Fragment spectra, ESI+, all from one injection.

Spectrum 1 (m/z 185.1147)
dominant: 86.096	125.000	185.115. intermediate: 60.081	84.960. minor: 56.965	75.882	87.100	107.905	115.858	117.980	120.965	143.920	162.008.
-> Likely inorganic or metal-containing ion. A better scan would help confirm this. Retention time: 390 s.

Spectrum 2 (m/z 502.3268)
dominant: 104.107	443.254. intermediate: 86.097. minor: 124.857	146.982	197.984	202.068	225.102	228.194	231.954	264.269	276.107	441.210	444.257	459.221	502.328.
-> C24H50NNaO6P+; most likely C24H50NO6P as [M+Na]+. No structure assigned. Class: Glycerophospholipids. Retention time: 394 s.
Assigned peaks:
502.328 precursor
443.254 C21H41NaO6P+ (loss of C3H9N)
104.107 C5H14NO+
86.097 C5H12N+

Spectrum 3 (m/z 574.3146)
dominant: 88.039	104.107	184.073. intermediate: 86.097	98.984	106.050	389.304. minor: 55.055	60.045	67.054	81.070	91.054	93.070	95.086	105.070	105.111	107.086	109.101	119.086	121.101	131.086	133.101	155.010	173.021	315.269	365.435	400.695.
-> Probably LPS 22:4, C28H48NO9P, as [M+H]+. Retention time: 394 s.
Assigned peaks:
389.304 C25H41O3+
315.269 C22H35O+
184.073 C5H15NO4P+
173.021 C3H10O6P+
155.010 C3H8O5P+
133.101 C10H13+
131.086 C10H11+
121.101 C9H13+
119.086 C9H11+
109.101 C8H13+
107.086 C8H11+
106.050 C3H8NO3+
105.070 C8H9+
104.107 C5H14NO+
98.984 H4O4P+
95.086 C7H11+
93.070 C7H9+
91.054 C7H7+
88.039 C3H6NO2+
86.097 C5H12N+
81.070 C6H9+
67.054 C5H7+
60.045 C2H6NO+
55.055 C4H7+

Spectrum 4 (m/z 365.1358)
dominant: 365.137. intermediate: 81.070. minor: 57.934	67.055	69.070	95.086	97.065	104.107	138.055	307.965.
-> Tentative composition C20H22NaO5+. Retention time: 392 s.
Assigned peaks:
365.137 precursor
97.065 C6H9O+
95.086 C7H11+
81.070 C6H9+
69.070 C5H9+
67.055 C5H7+

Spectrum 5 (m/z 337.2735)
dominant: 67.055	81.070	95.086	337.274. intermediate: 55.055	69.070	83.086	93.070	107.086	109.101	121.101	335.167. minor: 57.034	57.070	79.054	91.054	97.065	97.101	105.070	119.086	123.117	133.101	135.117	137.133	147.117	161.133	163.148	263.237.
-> Probably MG 18:2, C21H38O4, as [M+H-H2O]+. Retention time: 384 s.
Assigned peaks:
337.274 precursor
263.237 C18H31O+ (loss of C3H6O2)
163.148 C12H19+
161.133 C12H17+
147.117 C11H15+
137.133 C10H17+
135.117 C10H15+
133.101 C10H13+
123.117 C9H15+
121.101 C9H13+
119.086 C9H11+
109.101 C8H13+
107.086 C8H11+
105.070 C8H9+
97.101 C7H13+
97.065 C6H9O+
95.086 C7H11+
93.070 C7H9+
91.054 C7H7+
83.086 C6H11+
81.070 C6H9+
79.054 C6H7+
69.070 C5H9+
67.055 C5H7+
57.070 C4H9+
57.034 C3H5O+
55.055 C4H7+

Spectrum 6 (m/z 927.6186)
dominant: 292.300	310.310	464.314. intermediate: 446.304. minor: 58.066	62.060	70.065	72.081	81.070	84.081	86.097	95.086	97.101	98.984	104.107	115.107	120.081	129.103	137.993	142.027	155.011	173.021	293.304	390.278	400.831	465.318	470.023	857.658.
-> Tentative composition C46H93N2O12P2+. Retention time: 392 s.
Assigned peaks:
464.314 C23H47NO6P+
446.304 C23H45NO5P+
390.278 C20H41NO4P+
310.310 C20H40NO+
292.300 C20H38N+
173.021 C3H10O6P+
155.011 C3H8O5P+
120.081 C8H10N+
104.107 C5H14NO+
95.086 C7H11+
86.097 C5H12N+
84.081 C5H10N+
81.070 C6H9+
70.065 C4H8N+

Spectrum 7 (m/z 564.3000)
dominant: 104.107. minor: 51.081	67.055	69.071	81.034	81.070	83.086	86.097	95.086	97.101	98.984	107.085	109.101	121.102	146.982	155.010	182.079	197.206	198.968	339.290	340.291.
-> Small ions: 104.107 C5H14NO+, 86.097 C5H12N+. Often a marker: 104.107 (choline); isomers are possible. Retention time: 388 s.

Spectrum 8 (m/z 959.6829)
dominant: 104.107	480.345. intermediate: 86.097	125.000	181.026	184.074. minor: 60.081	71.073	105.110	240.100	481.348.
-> Tentative composition C48H101N2O12P2+. Retention time: 386 s.
Assigned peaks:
480.345 C24H51NO6P+
240.100 C8H19NO5P+
184.074 C5H15NO4P+
181.026 C5H10O5P+
125.000 C2H6O4P+
104.107 C5H14NO+
86.097 C5H12N+
60.081 C3H10N+

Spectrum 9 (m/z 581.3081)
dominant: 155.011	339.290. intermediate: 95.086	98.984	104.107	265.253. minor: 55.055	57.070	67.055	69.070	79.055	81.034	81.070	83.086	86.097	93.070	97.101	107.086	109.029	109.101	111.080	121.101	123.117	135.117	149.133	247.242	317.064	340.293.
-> Tentatively the lipid LPI 18:1 (C27H51O12P, [M+H-H2O]+). Retention time: 387 s.
Assigned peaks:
339.290 C21H39O3+
317.064 C9H18O10P+
265.253 C18H33O+
247.242 C18H31+
155.011 C3H8O5P+
149.133 C11H17+
135.117 C10H15+
123.117 C9H15+
121.101 C9H13+
109.101 C8H13+
109.029 C6H5O2+
107.086 C8H11+
98.984 H4O4P+
97.101 C7H13+
95.086 C7H11+
93.070 C7H9+
83.086 C6H11+
81.070 C6H9+
69.070 C5H9+
67.055 C5H7+
55.055 C4H7+

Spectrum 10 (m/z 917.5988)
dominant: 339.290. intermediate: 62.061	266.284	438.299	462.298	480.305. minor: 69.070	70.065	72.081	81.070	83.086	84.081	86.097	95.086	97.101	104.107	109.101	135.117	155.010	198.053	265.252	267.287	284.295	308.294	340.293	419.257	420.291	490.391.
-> Tentative composition C44H91N2O13P2+. This ion alone may not settle the call. Retention time: 383 s.
Assigned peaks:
462.298 C23H45NO6P+
438.299 C21H45NO6P+
420.291 C28H38NO2+
339.290 C21H39O3+
284.295 C18H38NO+
266.284 C18H36N+
155.010 C3H8O5P+
104.107 C5H14NO+
86.097 C5H12N+
84.081 C5H10N+
83.086 C6H11+
62.061 C2H8NO+

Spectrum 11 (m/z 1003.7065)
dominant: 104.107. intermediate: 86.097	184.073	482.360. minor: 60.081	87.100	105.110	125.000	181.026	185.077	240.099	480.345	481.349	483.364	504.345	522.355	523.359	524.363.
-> Small ions: 104.107 C5H14NO+, 86.097 C5H12N+. Often a marker: 104.107 (choline); isomers are possible. Retention time: 384 s.

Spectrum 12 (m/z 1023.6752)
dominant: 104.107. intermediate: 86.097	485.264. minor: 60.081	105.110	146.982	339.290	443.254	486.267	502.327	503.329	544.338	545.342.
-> Small ions: 104.107 C5H14NO+, 86.097 C5H12N+. Often a marker: 104.107 (choline), 86.097 (leucine or isoleucine immonium); isomers are possible. Retention time: 386 s.

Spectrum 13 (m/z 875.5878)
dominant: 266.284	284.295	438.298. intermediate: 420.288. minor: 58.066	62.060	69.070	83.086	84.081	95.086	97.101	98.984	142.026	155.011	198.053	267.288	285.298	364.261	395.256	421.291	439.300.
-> Tentative composition C42H89N2O12P2+. Retention time: 383 s.
Assigned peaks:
438.298 C21H45NO6P+
420.288 C21H43NO5P+
364.261 C18H39NO4P+
284.295 C18H38NO+
266.284 C18H36N+
155.011 C3H8O5P+
84.081 C5H10N+

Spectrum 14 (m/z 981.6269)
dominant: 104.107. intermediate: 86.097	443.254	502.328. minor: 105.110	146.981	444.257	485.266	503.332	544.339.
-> Small ions: 104.107 C5H14NO+, 86.097 C5H12N+. Often a marker: 104.107 (choline), 86.097 (leucine or isoleucine immonium); isomers are possible. Retention time: 385 s.

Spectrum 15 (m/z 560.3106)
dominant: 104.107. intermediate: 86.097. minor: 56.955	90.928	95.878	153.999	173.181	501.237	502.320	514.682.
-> Probably LPC 18:1, C26H52NO7P, as [M+K]+. Retention time: 388 s.
Assigned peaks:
501.237 C23H43KO7P+ (loss of C3H9N)
104.107 C5H14NO+
86.097 C5H12N+

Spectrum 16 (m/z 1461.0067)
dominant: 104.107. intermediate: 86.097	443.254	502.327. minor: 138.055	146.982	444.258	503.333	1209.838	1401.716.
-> Small ions: 104.107 C5H14NO+, 86.097 C5H12N+. Often a marker: 104.107 (choline), 86.097 (leucine or isoleucine immonium); isomers are possible. Retention time: 387 s.

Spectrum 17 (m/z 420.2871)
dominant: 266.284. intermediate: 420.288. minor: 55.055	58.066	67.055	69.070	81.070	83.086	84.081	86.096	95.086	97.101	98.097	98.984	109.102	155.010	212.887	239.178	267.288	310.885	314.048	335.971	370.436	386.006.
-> Tentatively the lipid LPE O-16:1 (C21H44NO6P, [M+H-H2O]+). This ion alone may not settle the call. Retention time: 383 s.
Assigned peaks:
420.288 precursor
266.284 C18H36N+
155.010 C3H8O5P+
84.081 C5H10N+

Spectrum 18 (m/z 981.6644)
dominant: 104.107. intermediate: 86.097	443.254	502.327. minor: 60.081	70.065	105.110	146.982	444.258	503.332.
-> Probably LPC O-16:1, C24H50NO6P, as [2M+Na]+. This ion alone may not settle the call. Retention time: 387 s.
Assigned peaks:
502.327 C24H50NNaO6P+
104.107 C5H14NO+
86.097 C5H12N+

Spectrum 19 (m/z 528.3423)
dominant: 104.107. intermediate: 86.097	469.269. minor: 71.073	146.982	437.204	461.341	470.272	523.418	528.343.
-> Probably LPC O-18:2, C26H52NO6P, as [M+Na]+. Retention time: 396 s.
Assigned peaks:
528.343 precursor
469.269 C23H43NaO6P+ (loss of C3H9N)
146.982 C2H5NaO4P+
104.107 C5H14NO+
86.097 C5H12N+

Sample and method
Sample origin: Mus musculus
Acquired on: Q Exactive
Study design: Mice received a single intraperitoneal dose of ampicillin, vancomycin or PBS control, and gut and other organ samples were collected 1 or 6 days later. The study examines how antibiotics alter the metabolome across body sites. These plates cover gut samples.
This injection: method: reverse phase C18, positive ESI, Q Exactive; material: stomach; extract: methanol-water (1:1)
Study: ABX 3D Mouse Plates 1-16
